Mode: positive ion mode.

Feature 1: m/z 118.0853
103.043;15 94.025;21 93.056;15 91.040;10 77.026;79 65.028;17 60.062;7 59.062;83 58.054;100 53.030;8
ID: Tentative composition C5H12NO2+. This scan alone may not settle the call. Some main peaks are unassigned, so the spectrum may be mixed. It comes off at 41 s.

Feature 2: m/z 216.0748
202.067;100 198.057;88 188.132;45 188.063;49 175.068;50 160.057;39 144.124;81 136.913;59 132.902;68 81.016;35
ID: Tentative composition C11H10N3O2+. This scan alone may not settle the call. It comes off at 41 s.

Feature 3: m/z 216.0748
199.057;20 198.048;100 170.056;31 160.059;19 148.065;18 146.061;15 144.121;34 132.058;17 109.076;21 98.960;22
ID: Tentative composition C11H10N3O2+. This scan alone may not settle the call. Some main peaks are unassigned, so the spectrum may be mixed. It comes off at 41 s.

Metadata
Species: Antarctic bacteria
Acquired on: Agilent QTOF
Treatment: sodium nitroprusside (SNP)
Study: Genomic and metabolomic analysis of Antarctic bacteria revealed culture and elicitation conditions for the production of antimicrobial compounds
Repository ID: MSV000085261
